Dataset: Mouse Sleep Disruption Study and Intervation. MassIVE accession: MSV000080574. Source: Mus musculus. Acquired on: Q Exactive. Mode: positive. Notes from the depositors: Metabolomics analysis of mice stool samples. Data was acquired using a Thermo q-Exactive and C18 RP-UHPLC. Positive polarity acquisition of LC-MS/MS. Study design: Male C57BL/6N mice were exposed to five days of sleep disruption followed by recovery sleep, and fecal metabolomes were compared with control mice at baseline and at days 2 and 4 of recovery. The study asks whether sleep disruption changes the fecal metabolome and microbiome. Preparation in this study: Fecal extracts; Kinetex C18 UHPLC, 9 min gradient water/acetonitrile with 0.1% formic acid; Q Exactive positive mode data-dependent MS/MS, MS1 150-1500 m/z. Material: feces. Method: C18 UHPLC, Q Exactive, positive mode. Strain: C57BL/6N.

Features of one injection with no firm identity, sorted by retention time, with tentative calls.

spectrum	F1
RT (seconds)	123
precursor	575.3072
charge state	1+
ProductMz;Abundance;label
60.0450;142;C2H6NO+
70.0655;370;C4H8N+
72.0812;943;C4H10N+
84.0446;326;C4H6NO+
84.0809;142;C5H10N+
86.0966;1000;C5H12N+
87.0555;105;C3H7N2O+
101.0710;170;C4H9N2O+
102.0551;112;C4H8NO2+
110.0714;170;C5H8N3+
116.0708;102;C5H10NO2+
129.1022;130;C6H13N2O+
141.1021;94;C7H13N2O+
159.1132;268;C7H15N2O2+
173.1288;174;C8H17N2O2+
187.1079;229;C8H15N2O3+
201.1236;175;C9H17N2O3+
212.1031;172;C9H14N3O3+
215.1397;109;C10H19N2O3+
217.0819;122;C8H13N2O5+
228.1335;94;
229.1187;99;
240.0979;133;C10H14N3O4+
241.0821;112;
258.1090;135;C10H16N3O5+
269.1750;239;
270.1780;243;C8H24N5O5+
327.1300;118;
$$$$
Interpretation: Ion formula probably C24H43N6O10+. This ion alone may not settle the call. Estimated probability 0.59.

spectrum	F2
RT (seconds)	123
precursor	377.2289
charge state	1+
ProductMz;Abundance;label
56.0500;82;C3H6N+
70.0655;369;C4H8N+
72.0812;212;C4H10N+
84.0447;77;C4H6NO+
84.0811;131;C5H10N+
86.0966;747;C5H12N+
96.0445;149;C5H6NO+
104.0530;233;
110.0715;91;
116.0707;96;C5H10NO2+
120.0809;154;C8H10N+
164.1073;461;C10H14NO+
166.1229;176;C10H16NO+
170.0929;59;
182.1179;133;C10H16NO2+
185.0922;78;C8H13N2O3+
200.1282;642;C10H18NO3+
201.1236;61;C9H17N2O3+
210.1132;94;
218.1395;84;C10H20NO4+
255.1704;68;C13H23N2O3+
263.1393;94;C14H19N2O3+
277.1903;59;C16H25N2O2+
295.2013;87;C16H27N2O3+
323.1966;1000;C17H27N2O4+
324.1998;241;
341.2078;81;C17H29N2O5+
359.2195;128;C17H31N2O6+
$$$$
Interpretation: Likely formula C17H32N2O7 ([M+H]+, ion C17H33N2O7+). Estimated probability 0.89.

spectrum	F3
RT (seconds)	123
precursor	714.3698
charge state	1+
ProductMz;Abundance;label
70.0655;367;C4H8N+
72.0812;97;C4H10N+
84.0444;64;C4H6NO+
84.0808;18;
86.0966;1000;C5H12N+
87.0999;38;
101.0710;37;
102.0552;138;C4H8NO2+
130.0503;76;C5H8NO3+
147.0765;228;C5H11N2O3+
181.0972;99;C9H13N2O2+
183.1127;35;
183.1495;73;C10H19N2O+
199.1078;61;C9H15N2O3+
200.1398;19;
201.1226;22;
209.0926;108;C10H13N2O3+
211.1437;38;
215.1397;58;C10H19N2O3+
227.1031;21;
243.1340;221;
246.1454;130;
294.1812;88;C15H24N3O3+
322.1762;40;
340.1880;20;
451.2187;74;
469.2280;35;
568.2979;38;
$$$$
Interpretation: Likely formula C31H51N7O12 ([M+H]+, ion C31H52N7O12+). Likely class: Polypeptides. Estimated probability 0.81.

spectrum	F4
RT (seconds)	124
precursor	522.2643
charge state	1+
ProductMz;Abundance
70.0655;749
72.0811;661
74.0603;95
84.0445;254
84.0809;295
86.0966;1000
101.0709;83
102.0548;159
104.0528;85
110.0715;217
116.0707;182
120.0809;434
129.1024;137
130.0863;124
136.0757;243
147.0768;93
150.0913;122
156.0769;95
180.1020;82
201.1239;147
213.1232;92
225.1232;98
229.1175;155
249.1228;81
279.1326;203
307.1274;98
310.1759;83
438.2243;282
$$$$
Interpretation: By mass alone: 120.0809 C8H10N+, 116.0707 C5H10NO2+, 102.0548 C4H8NO2+, 101.0709 C4H9N2O+, 86.0966 C5H12N+, 84.0809 C5H10N+, 84.0445 C4H6NO+, 74.0603 C3H8NO+, 72.0811 C4H10N+, 70.0655 C4H8N+.

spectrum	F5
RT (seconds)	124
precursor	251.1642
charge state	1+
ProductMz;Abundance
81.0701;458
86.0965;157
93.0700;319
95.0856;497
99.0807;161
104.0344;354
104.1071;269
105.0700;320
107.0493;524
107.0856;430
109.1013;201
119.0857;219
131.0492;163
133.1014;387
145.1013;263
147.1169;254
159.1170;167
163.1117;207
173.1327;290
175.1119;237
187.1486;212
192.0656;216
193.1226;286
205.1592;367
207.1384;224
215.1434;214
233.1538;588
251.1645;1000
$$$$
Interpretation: Losses from the precursor: H2O to 233.1538, 2 H2O to 215.1434, CH2O2 to 205.1592, CH2O2 + H2O to 187.1486. By mass alone: 173.1327 C13H17+, 159.1170 C12H15+, 147.1169 C11H15+, 145.1013 C11H13+, 133.1014 C10H13+, 119.0857 C9H11+, 109.1013 C8H13+, 107.0856 C8H11+, 105.0700 C8H9+, 104.1071 C5H14NO+, 95.0856 C7H11+, 93.0700 C7H9+, 86.0965 C5H12N+, 81.0701 C6H9+.

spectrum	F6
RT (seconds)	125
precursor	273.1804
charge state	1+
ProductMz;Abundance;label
70.0655;43;C4H8N+
72.0811;35;C4H10N+
81.0700;21;C6H9+
84.0810;54;C5H10N+
86.0966;62;C5H12N+
100.0759;75;C5H10NO+
107.0492;82;C7H7O+
108.0527;27;
112.1123;55;C7H14N+
125.0962;24;C8H13O+
155.1183;22;C8H15N2O+
165.0912;19;C10H13O2+
182.1539;19;C11H20NO+
191.0705;99;
192.0738;48;
192.1379;27;C12H18NO+
193.1218;36;C12H17O2+
202.0611;21;
210.1492;47;C12H20NO2+
211.1311;37;
219.1499;76;C13H19N2O+
229.2026;18;
237.1605;53;C13H21N2O2+
255.1131;49;
255.1703;135;C13H23N2O3+
256.1167;19;
256.1728;23;
273.1809;1000;C13H25N2O4+ (precursor)
$$$$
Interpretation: Ion formula probably C13H25N2O4+. A better scan would help confirm this. Estimated probability 0.73.

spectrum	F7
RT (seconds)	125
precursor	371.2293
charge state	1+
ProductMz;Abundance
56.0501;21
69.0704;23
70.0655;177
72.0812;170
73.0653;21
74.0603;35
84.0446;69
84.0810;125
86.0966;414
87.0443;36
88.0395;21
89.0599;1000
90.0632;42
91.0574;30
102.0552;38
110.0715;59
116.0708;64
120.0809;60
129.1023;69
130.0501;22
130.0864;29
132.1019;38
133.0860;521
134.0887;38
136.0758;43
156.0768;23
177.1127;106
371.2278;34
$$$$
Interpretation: By mass alone: 120.0809 C8H10N+, 116.0708 C5H10NO2+, 89.0599 C4H9O2+, 86.0966 C5H12N+, 84.0810 C5H10N+, 84.0446 C4H6NO+, 72.0812 C4H10N+, 70.0655 C4H8N+. Candidate ion formulas, none certain: C17H31N4O5+ (91% of fragment height).

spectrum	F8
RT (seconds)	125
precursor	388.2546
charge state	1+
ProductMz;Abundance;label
70.0655;32;
72.0811;33;
74.0604;11;
84.0448;12;
84.0809;17;
86.0966;124;
87.0442;37;
89.0599;1000;C4H9O2+ (piece *CCOCCO)
90.0631;39;
107.0704;17;
110.0714;11;
120.0809;13;
129.1025;11;
131.0705;14;
133.0860;614;C6H13O3+ (piece *CCOCCOCCO)
134.0893;39;
143.1180;28;
173.1286;21;
177.1123;178;C8H17O4+ (piece *CCOCCOCCOCCO)
178.1153;15;
189.1232;11;
201.1233;15;
221.1391;22;
239.1491;11;
283.1748;26;
327.2014;22;
371.2279;200;C16H35O9+
372.2320;38;
$$$$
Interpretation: Likely Octaethylene glycol, OCCOCCOCCOCCOCCOCCOCCOCCO (C16H34O9, [M+NH4]+). Likely class: Organooxygen compounds. Estimated probability 0.74.
Ranked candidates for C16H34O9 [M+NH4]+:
- Octaethylene glycol, OCCOCCOCCOCCOCCOCCOCCOCCO: 0.74
- none of these: 0.26

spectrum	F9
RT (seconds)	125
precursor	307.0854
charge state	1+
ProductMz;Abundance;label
65.0390;29;C5H5+
70.0655;22;C4H8N+
72.0811;16;C4H10N+
84.0446;13;
84.0811;14;
86.0966;64;
93.0337;42;C6H5O+
95.0605;13;
108.0445;17;C6H6NO+
110.0713;13;
120.0445;65;C7H6NO+ (piece *c1ccc(NC=O)cc1)
120.0808;15;C8H10N+
122.0603;10;
122.0714;24;C6H8N3+ (piece *Nc1nc(C)cc(C)n1)
123.0792;102;C6H9N3+•
124.0871;305;C6H10N3+ (piece *Nc1nc(C)cc(C)n1)
125.0907;17;
136.0395;98;C7H6NO2+
138.0552;27;C7H8NO2+
148.0507;85;C7H6N3O+
184.0065;222;C7H6NO3S+ (piece *S(=O)(=O)c1ccc(NC=O)cc1)
185.0096;13;
186.0331;12;
204.0441;361;C6H10N3O3S+
205.0473;27;
241.1086;125;C13H13N4O+
242.1115;22;
307.0856;1000;C13H15N4O3S+ (precursor)
$$$$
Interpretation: Likely Cc1cc(C)nc(NS(=O)(=O)c2ccc(NC=O)cc2)n1 (C13H14N4O3S, [M+H]+). Likely class: Benzene and substituted derivatives. Estimated probability 0.73.
Ranked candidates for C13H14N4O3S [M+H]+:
- Cc1cc(C)nc(NS(=O)(=O)c2ccc(NC=O)cc2)n1: 0.73
- none of these: 0.27

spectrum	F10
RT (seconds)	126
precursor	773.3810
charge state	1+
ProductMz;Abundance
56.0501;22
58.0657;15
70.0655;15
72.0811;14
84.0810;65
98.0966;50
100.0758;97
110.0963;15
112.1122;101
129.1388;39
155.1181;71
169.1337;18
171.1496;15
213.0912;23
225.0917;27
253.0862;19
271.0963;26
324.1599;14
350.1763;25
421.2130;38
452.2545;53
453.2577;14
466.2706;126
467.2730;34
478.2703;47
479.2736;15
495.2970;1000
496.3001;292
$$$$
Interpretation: By mass alone: 112.1122 C7H14N+, 84.0810 C5H10N+.

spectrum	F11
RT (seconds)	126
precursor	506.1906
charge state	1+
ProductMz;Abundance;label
70.0291;70;C3H4NO+
70.0655;232;C4H8N+
72.0812;156;C4H10N+
84.0445;67;C4H6NO+
84.0809;70;C5H10N+
86.0966;342;C5H12N+
88.0395;42;C3H6NO2+
102.0552;50;C4H8NO2+
104.0533;38;
110.0716;39;
116.0707;51;C5H10NO2+
119.0731;279;C8H9N+•
120.0812;124;C8H10N+
129.1022;48;C6H13N2O+
136.0759;280;C8H10NO+
146.0602;46;C9H8NO+
150.0571;36;
176.0708;44;C10H10NO2+
252.1018;98;C16H14NO2+
254.1179;175;C16H16NO2+
269.1283;375;C16H17N2O2+
270.1339;57;
298.1070;117;C17H16NO4+
301.0720;50;C16H13O6+
315.1335;1000;C17H19N2O4+
316.1373;195;
461.1705;75;C26H25N2O6+
478.1982;91;C26H28N3O6+
$$$$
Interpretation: Likely formula C27H27N3O7 ([M+H]+, ion C27H28N3O7+). A better scan would help confirm this. Estimated probability 0.78.

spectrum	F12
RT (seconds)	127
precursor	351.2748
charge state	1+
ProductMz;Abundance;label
70.0655;159;C4H8N+
72.0812;239;C4H10N+
84.0446;71;C4H6NO+
84.0810;167;C5H10N+
86.0967;1000;C5H12N+
87.0999;57;
110.0714;48;C5H8N3+
112.1122;275;C7H14N+
116.0708;119;C5H10NO2+
120.0116;167;
120.0810;992;C8H10N+
121.0844;110;
129.1023;69;C6H13N2O+
129.1388;219;C7H17N2+
132.1022;74;C6H14NO2+
136.0759;268;C8H10NO+
159.1129;74;C7H15N2O2+
166.0865;76;C9H12NO2+
187.1082;62;
193.0973;149;C10H13N2O2+
203.1395;79;
206.1176;149;C12H16NO2+
233.1653;484;C14H21N2O+
234.1687;126;
253.1510;47;
261.1606;110;
277.1905;70;C16H25N2O2+
351.2759;349;C19H35N4O2+ (precursor)
$$$$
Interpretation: Likely formula C19H34N4O2 ([M+H]+, ion C19H35N4O2+). A better scan would help confirm this. Estimated probability 0.71.
Ranked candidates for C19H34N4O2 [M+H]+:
- NCCCNCCCCNCCCNC(=O)CCc1ccc(O)cc1: 0.33
- NCCCNCCCCNCCCNC(=O)CCc1ccccc1O: 0.04
- NCCCNCCCCNCCCNC(=O)CCc1cccc(O)c1: 0.04
- none of these: 0.59

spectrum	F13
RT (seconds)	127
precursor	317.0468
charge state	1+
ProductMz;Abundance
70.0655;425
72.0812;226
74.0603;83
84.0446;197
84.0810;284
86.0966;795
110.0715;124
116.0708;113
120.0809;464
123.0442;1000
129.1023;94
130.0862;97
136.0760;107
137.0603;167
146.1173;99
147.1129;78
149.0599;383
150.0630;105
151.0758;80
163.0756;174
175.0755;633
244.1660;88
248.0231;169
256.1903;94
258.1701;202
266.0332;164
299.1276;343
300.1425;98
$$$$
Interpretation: By mass alone: 116.0708 C5H10NO2+, 86.0966 C5H12N+, 84.0810 C5H10N+, 84.0446 C4H6NO+, 74.0603 C3H8NO+, 72.0812 C4H10N+, 70.0655 C4H8N+.

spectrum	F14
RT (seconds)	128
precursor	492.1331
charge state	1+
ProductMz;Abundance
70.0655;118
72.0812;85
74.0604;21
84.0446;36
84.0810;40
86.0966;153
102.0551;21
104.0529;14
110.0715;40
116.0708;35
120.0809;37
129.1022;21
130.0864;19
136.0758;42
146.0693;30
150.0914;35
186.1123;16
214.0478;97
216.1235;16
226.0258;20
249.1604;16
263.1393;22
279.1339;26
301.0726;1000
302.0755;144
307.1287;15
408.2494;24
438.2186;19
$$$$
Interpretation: By mass alone: 86.0966 C5H12N+, 72.0812 C4H10N+, 70.0655 C4H8N+.

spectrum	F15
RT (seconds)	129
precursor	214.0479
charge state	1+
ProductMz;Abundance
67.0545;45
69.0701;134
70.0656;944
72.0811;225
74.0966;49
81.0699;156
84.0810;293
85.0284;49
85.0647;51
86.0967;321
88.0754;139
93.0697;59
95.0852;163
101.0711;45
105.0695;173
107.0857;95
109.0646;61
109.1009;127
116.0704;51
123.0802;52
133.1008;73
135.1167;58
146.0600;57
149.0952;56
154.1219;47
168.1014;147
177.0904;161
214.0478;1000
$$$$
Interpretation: Ion formula probably C10H9NNaO3+.

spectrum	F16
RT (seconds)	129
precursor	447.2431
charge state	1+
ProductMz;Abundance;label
70.0655;302;C4H8N+
72.0812;240;C4H10N+
74.0605;129;C3H8NO+
84.0446;95;C4H6NO+
84.0810;149;C5H10N+
86.0966;1000;C5H12N+
87.0555;52;C3H7N2O+
87.0999;92;
102.0552;65;C4H8NO2+
110.0715;83;C5H8N3+
116.0708;77;C5H10NO2+
120.0808;168;C8H10N+
129.1023;68;C6H13N2O+
130.0865;65;C6H12NO2+
132.1018;65;C6H14NO2+
136.0757;76;C8H10NO+
141.1022;53;C7H13N2O+
159.1131;91;C7H15N2O2+
173.1287;175;C8H17N2O2+
183.1128;49;C9H15N2O2+
187.1078;91;C8H15N2O3+
197.1291;57;C10H17N2O2+
201.1235;176;C9H17N2O3+
215.1401;67;C10H19N2O3+
219.1346;61;C9H19N2O4+
229.1182;71;C10H17N2O4+
233.1491;58;C10H21N2O4+
243.1336;96;C11H19N2O4+
$$$$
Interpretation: Ion formula probably C19H35N4O8+. A better scan would help confirm this. Estimated probability 0.54.

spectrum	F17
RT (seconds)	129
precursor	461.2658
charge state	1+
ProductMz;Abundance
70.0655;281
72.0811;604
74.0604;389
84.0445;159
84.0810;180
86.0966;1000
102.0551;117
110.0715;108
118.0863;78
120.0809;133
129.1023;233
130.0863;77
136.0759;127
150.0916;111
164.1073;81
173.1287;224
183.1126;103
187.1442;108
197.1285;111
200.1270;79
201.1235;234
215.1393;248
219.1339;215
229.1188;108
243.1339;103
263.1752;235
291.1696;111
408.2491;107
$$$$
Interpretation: By mass alone: 120.0809 C8H10N+, 118.0863 C5H12NO2+, 102.0551 C4H8NO2+, 86.0966 C5H12N+, 84.0810 C5H10N+, 84.0445 C4H6NO+, 74.0604 C3H8NO+, 72.0811 C4H10N+, 70.0655 C4H8N+. Candidate ion formulas, none certain: C25H37N2O6+ (100% of fragment height).

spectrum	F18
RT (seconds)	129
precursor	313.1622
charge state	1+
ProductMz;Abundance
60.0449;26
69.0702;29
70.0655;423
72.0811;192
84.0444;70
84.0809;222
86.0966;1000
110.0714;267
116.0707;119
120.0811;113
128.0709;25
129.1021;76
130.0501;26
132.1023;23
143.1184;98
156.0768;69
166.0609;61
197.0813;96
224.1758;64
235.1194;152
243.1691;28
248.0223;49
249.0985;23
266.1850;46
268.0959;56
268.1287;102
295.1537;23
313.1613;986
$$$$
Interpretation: By mass alone: 120.0811 C8H10N+, 116.0707 C5H10NO2+, 86.0966 C5H12N+, 84.0809 C5H10N+, 84.0444 C4H6NO+, 72.0811 C4H10N+, 70.0655 C4H8N+.

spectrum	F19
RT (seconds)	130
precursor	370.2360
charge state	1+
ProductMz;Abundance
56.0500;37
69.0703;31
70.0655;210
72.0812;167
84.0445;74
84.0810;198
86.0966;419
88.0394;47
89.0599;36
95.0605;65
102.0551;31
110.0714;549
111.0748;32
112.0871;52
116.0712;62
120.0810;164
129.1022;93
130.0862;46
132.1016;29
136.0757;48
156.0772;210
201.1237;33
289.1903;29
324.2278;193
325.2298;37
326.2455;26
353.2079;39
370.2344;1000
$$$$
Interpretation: Candidate ion formulas, none certain: C18H32N3O5+ (97% of fragment height). The first would be C18H31N3O5 as [M+H]+. Assuming C18H32N3O5+: peaks explained: 353.2079 C18H29N2O5+, 326.2455 C17H32N3O3+, 324.2278 C17H30N3O3+, 289.1903 C17H25N2O2+, 201.1237 C9H17N2O3+, 156.0772 C6H10N3O2+, 136.0757 C8H10NO+, 132.1016 C6H14NO2+, 130.0862 C6H12NO2+, 129.1022 C6H13N2O+, 120.0810 C8H10N+, 116.0712 C5H10NO2+, 112.0871 C5H10N3+, 110.0714 C5H8N3+, 102.0551 C4H8NO2+, 95.0605 C5H7N2+, 88.0394 C3H6NO2+, 86.0966 C5H12N+, 84.0810 C5H10N+, 84.0445 C4H6NO+, 72.0812 C4H10N+, 70.0655 C4H8N+, 69.0703 C5H9+, 56.0500 C3H6N+.
